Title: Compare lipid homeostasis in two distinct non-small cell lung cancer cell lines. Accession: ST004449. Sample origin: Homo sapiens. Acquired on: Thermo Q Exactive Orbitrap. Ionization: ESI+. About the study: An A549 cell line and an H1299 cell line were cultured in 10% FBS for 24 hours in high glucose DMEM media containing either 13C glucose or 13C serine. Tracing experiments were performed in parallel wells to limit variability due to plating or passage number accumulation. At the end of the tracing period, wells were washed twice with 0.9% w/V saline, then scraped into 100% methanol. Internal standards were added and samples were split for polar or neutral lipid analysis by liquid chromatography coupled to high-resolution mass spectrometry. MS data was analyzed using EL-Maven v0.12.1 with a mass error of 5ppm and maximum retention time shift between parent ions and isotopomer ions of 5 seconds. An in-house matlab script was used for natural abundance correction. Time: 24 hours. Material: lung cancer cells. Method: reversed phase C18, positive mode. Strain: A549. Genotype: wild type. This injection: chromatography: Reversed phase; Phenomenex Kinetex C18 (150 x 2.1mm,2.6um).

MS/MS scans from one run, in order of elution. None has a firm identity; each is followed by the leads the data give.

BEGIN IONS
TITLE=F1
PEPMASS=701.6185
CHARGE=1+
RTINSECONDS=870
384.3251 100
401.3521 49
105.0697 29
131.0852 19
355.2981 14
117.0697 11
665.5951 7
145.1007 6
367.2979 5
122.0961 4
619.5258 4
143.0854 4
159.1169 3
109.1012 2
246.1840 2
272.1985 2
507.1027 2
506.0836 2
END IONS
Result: Best ion formula, uncertain: C44H81N2O4+. (p = 0.67).
Chance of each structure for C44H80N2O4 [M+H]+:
  CCCCCCC(O)CCCCCCCCCCC(=O)NCc1cccc(CNC(=O)CCCCCCCCCCC(O)CCCCCC)c1, p=47%
  something else, p=53%
Fragment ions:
  m/z 665.5951 C44H77N2O2+ (2 H2O lost)
  m/z 401.3521 C26H45N2O+
  m/z 384.3251 C26H42NO+
  m/z 367.2979 C26H39O+
  m/z 355.2981 C25H39O+
  m/z 145.1007 C11H13+
  m/z 131.0852 C10H11+
  m/z 122.0961 C8H12N+
  m/z 117.0697 C9H9+
  m/z 105.0697 C8H9+

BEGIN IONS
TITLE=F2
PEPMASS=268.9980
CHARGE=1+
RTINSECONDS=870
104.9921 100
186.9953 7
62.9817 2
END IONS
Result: Reads as salt cluster ion (C6H9O6Na4+). (p = 0.97)

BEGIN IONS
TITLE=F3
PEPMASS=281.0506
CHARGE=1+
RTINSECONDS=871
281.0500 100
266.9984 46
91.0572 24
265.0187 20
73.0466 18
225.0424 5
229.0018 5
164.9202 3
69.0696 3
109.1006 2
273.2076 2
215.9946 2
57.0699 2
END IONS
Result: Likely siloxane background ion. (p = 0.95)

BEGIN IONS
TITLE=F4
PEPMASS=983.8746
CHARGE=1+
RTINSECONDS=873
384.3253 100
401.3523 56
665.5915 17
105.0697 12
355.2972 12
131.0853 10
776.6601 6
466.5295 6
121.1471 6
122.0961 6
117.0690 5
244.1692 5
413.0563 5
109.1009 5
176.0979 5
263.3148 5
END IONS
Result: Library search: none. No formula scored well. Small ions: 131.0853 C10H11+, 122.0961 C8H12N+, 117.0690 C9H9+, 109.1009 C8H13+, 105.0697 C8H9+.

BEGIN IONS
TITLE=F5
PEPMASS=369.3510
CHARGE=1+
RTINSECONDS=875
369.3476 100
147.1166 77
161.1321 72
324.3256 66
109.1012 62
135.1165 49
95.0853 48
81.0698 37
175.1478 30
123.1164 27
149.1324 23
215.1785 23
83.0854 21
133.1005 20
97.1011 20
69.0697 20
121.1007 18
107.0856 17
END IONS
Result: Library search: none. No formula scored well. Small ions: 161.1321 C12H17+, 149.1324 C11H17+, 147.1166 C11H15+, 135.1165 C10H15+, 133.1005 C10H13+, 123.1164 C9H15+, 121.1007 C9H13+, 109.1012 C8H13+, 107.0856 C8H11+, 97.1011 C7H13+, 95.0853 C7H11+, 83.0854 C6H11+, 81.0698 C6H9+, 69.0697 C5H9+.

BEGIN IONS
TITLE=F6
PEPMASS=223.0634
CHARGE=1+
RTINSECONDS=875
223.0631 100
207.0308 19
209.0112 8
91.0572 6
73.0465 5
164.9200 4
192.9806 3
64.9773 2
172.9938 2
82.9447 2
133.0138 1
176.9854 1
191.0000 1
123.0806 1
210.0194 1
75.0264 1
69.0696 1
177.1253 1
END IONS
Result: Likely siloxane background ion. (p = 0.95)

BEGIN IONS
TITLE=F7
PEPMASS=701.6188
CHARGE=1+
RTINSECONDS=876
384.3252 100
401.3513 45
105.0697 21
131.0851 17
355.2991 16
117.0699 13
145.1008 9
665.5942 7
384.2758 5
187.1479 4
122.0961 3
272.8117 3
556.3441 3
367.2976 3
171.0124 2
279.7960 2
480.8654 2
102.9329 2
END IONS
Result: Best ion formula, uncertain: C44H81N2O4+. (p = 0.67).
Chance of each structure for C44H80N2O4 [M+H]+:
  CCCCCCC(O)CCCCCCCCCCC(=O)NCc1cccc(CNC(=O)CCCCCCCCCCC(O)CCCCCC)c1, p=47%
  something else, p=53%
Fragment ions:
  m/z 665.5942 C44H77N2O2+ (2 H2O lost)
  m/z 401.3513 C26H45N2O+
  m/z 384.3252 C26H42NO+
  m/z 355.2991 C25H39O+
  m/z 145.1008 C11H13+
  m/z 131.0851 C10H11+
  m/z 117.0699 C9H9+
  m/z 105.0697 C8H9+

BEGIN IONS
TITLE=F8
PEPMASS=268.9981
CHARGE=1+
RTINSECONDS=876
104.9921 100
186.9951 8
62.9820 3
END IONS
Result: Reads as salt cluster ion (C6H9O6Na4+). (p = 0.97)

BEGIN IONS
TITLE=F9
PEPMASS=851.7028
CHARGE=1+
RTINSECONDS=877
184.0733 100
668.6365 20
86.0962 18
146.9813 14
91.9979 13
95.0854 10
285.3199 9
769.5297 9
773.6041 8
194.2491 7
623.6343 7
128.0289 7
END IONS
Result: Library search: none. No formula scored well. Small ions: 95.0854 C7H11+, 86.0962 C5H12N+.

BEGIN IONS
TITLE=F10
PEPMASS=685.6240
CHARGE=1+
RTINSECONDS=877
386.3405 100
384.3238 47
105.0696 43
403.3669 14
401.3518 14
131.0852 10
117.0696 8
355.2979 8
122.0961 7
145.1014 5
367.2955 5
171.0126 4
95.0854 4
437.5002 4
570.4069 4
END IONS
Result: Best ion formula, uncertain: C44H81N2O3+. (p = 0.67).
Chance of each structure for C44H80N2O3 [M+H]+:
  CCCCCCCCCCCCCCCCCC(=O)NCc1cccc(CNC(=O)CCCCCCCCCCC(O)CCCCCC)c1, p=15%
  CCCCCCCCCCCCCCCCCC(=O)NCc1ccc(CNC(=O)CCCCCCCCCCC(O)CCCCCC)cc1 (in silico), p=4%
  something else, p=81%
Fragment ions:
  m/z 403.3669 C26H47N2O+
  m/z 401.3518 C26H45N2O+
  m/z 386.3405 C26H44NO+
  m/z 384.3238 C26H42NO+
  m/z 367.2955 C21H39N2O3+
  m/z 355.2979 C25H39O+
  m/z 145.1014 C11H13+
  m/z 131.0852 C10H11+
  m/z 122.0961 C8H12N+
  m/z 117.0696 C9H9+
  m/z 105.0696 C8H9+
  m/z 95.0854 C7H11+

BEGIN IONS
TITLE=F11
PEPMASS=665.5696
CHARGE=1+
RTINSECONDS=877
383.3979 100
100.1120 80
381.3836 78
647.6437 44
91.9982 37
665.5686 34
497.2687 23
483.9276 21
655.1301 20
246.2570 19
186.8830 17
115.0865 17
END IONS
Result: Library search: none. No formula scored well. Small ions: 115.0865 C5H11N2O+, 100.1120 C6H14N+.

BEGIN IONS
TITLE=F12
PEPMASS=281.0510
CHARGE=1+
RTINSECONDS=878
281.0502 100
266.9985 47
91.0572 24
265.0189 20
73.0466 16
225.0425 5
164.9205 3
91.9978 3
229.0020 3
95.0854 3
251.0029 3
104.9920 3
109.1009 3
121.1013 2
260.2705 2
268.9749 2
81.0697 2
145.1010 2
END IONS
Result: Likely siloxane background ion. (p = 0.95)

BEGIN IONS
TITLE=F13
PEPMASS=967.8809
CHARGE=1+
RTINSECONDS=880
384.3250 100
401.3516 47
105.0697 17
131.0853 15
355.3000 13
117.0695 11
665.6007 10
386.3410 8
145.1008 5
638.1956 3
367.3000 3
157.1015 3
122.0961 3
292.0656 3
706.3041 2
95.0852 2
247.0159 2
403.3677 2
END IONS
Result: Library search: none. No formula scored well. Small ions: 131.0853 C10H11+, 117.0695 C9H9+, 105.0697 C8H9+.

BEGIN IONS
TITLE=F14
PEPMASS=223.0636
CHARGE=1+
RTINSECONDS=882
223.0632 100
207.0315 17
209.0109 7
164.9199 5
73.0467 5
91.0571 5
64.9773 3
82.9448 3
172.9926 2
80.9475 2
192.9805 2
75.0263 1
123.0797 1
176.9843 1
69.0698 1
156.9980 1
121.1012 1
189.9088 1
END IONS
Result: Likely siloxane background ion. (p = 0.95)

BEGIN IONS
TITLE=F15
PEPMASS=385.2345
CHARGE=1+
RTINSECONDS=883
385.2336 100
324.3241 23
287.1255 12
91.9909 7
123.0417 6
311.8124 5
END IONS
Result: Best ion formula, uncertain: C22H34NaO4+. This scan alone may not settle the call.
